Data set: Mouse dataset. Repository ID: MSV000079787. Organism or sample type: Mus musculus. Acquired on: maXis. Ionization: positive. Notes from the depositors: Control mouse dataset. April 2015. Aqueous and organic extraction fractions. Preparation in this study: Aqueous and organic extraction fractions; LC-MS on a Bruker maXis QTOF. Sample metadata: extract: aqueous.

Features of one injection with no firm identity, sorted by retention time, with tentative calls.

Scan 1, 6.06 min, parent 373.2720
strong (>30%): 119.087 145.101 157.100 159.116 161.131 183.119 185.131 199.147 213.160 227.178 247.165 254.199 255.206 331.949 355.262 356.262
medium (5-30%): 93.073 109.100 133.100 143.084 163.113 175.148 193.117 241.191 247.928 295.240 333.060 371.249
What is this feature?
Composition C24H37O3+; not identified further.

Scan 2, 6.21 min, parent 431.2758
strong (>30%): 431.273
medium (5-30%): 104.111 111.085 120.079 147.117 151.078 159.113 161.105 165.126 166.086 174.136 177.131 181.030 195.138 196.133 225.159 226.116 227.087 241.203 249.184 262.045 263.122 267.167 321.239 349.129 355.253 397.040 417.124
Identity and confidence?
Composition C24H40NaO5+; not identified further. A better scan would help confirm this.

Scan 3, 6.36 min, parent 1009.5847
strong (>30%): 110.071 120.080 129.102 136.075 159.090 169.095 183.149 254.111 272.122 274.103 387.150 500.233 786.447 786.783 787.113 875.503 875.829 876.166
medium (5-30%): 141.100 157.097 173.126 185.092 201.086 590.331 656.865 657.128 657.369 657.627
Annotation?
Small ions: 120.080 C8H10N+. Formula: undetermined. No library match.

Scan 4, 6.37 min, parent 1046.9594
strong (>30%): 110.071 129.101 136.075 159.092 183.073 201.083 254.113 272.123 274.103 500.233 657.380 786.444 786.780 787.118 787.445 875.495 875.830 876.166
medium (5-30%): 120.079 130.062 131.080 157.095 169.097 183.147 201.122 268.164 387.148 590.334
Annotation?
Small ions: 120.079 C8H10N+. Formula: undetermined. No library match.

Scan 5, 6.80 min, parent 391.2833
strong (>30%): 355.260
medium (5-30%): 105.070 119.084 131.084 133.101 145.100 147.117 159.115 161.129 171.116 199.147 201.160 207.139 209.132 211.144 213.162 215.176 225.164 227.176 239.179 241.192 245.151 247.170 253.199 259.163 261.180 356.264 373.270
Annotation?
C24H39O4+; most likely C24H38O4 as [M+H]+. No structure assigned. Likely class: Steroids and steroid derivatives. A better scan would help confirm this. (p = 0.76).
Peaks:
105.070: C8H9+
131.084: C10H11+
133.101: C10H13+
147.117: C11H15+
171.116: C13H15+
199.147: C15H19+ loss of C9H20O4
209.132: C16H17+ loss of C8H22O4
213.162: C16H21+ loss of C8H18O4
247.170: C16H23O2+ loss of C8H16O2
355.260: C24H35O2+ loss of 2 H2O
373.270: C24H37O3+ loss of H2O
Ranked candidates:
CC(CCC(=O)O)C1CCC2C3CC(=O)C4CC(O)CCC4(C)C3CCC12C as [M+H]+: 0.14
3beta,7beta-Dihydroxychol-5-en-24-oic Acid, CC(CCC(=O)O)C1CCC2C3C(O)C=C4CC(O)CCC4(C)C3CCC12C as [M+H]+: 0.06
Muricholic acid, CC(CCC(=O)O)C1CCC2C3C(O)C(O)C4CC(O)CCC4(C)C3CCC12C as [M+H-H2O]+: 0.04
12alpha-hydroxy-3-oxo-5beta-cholan-24-oate, CC(CCC(=O)O)C1CCC2C3CCC4CC(=O)CCC4(C)C3CC(O)C12C as [M+H]+: 0.03
something else: 0.73

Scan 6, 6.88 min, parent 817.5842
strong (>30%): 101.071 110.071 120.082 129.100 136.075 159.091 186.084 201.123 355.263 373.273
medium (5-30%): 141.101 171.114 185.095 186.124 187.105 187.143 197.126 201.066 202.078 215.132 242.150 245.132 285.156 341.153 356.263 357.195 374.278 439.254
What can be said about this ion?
Small ions: 159.091 C10H11N2+, 101.071 C4H9N2O+. Formula: undetermined. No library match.

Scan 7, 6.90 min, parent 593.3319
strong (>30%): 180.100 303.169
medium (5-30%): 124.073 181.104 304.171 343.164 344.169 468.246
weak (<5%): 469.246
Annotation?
Tentatively Urobilinogen, CCC1=C(C)C(Cc2[nH]c(Cc3[nH]c(CC4NC(=O)C(C)=C4CC)c(C)c3CCC(=O)O)c(CCC(=O)O)c2C)NC1=O (C33H44N4O6, [M+H]+). (p = 0.63).
Peaks:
180.100: C10H14NO2+
303.169: C17H23N2O3+
343.164: C19H23N2O4+
344.169: C14H24N4O6+•
468.246: C26H34N3O5+ loss of C7H11NO
469.246: C30H33N2O3+ loss of C3H12N2O3
Ranked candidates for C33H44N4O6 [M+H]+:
Urobilinogen, CCC1=C(C)C(Cc2[nH]c(Cc3[nH]c(CC4NC(=O)C(C)=C4CC)c(C)c3CCC(=O)O)c(CCC(=O)O)c2C)NC1=O: 0.63
CCC1=C(C)C(Cc2[nH]c(Cc3[nH]c(CC4NC(=O)C(CC)=C4C)c(C)c3CCC(=O)O)c(CCC(=O)O)c2C)NC1=O: 0.06
something else: 0.31

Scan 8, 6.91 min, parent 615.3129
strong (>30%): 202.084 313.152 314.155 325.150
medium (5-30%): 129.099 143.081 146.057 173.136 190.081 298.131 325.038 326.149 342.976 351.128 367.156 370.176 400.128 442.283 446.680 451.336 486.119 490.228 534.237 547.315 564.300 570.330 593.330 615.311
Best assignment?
C33H44N4NaO6+; most likely C33H44N4O6 as [M+Na]+. No structure assigned. (p = 0.75).
Peaks:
143.081: C6H11N2O2+
146.057: C7H9NNaO+
190.081: C6H12N3O4+
367.156: C14H24N4NaO6+
490.228: C26H33N3NaO5+ loss of C7H11NO
615.311: C33H44N4NaO6+ (precursor)
Ranked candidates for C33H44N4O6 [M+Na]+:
Urobilinogen, CCC1=C(C)C(Cc2[nH]c(Cc3[nH]c(CC4NC(=O)C(C)=C4CC)c(C)c3CCC(=O)O)c(CCC(=O)O)c2C)NC1=O: 0.47
CCC1=C(C)C(Cc2[nH]c(Cc3[nH]c(CC4NC(=O)C(CC)=C4C)c(C)c3CCC(=O)O)c(CCC(=O)O)c2C)NC1=O: 0.03
something else: 0.50
